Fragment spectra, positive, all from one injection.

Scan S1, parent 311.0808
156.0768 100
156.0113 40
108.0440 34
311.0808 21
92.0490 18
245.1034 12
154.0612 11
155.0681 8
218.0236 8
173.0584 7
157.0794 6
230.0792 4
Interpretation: Likely Sulfadimethoxine, COc1cc(NS(=O)(=O)c2ccc(N)cc2)nc(OC)n1 (C12H14N4O4S, [M+H]+). Likely class: Benzene and substituted derivatives. Eluted at 3.9 min.
Peaks: 92.0490: C6H6N+; 108.0440: C6H6NO+; 154.0612: C6H8N3O2+; 156.0113: C6H6NO2S+; 156.0768: C6H10N3O2+; 218.0236: C6H8N3O4S+ (loss of C6H7N); 245.1034: C12H13N4O2+ (loss of H2O2S); 311.0808: precursor
Candidates for C12H14N4O4S [M+H]+, with the chance of each: 79% Sulfadimethoxine, COc1cc(NS(=O)(=O)c2ccc(N)cc2)nc(OC)n1; 9% sulphamoprine, COc1cc(OC)nc(NS(=O)(=O)c2ccc(N)cc2)n1; 5% Sulfadoxine, COc1ncnc(NS(=O)(=O)c2ccc(N)cc2)c1OC; 7% none of these

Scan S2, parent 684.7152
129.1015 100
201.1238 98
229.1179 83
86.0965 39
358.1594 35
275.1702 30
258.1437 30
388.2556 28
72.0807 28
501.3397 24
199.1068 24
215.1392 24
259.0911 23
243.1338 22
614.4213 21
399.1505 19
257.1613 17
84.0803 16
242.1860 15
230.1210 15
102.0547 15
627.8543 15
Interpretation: By mass alone: 102.0547 C4H8NO2+, 86.0965 C5H12N+, 84.0803 C5H10N+, 72.0807 C4H10N+. Eluted at 3.9 min.

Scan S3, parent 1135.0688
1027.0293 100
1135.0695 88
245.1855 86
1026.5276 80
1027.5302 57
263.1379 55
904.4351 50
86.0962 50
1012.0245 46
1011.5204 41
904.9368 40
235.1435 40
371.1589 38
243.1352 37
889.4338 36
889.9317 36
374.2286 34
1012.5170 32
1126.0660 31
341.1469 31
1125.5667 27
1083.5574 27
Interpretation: By mass alone: 86.0962 C5H12N+. Eluted at 3.9 min.

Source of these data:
Source: Homo sapiens
Instrument: maXis
Preparation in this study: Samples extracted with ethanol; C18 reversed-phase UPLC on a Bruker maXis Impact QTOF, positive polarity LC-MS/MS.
Method: C18 RP-UPLC maXis Impact positive mode
Material: oral cavity swab
Clinical group: healthy late preterm infant
MassIVE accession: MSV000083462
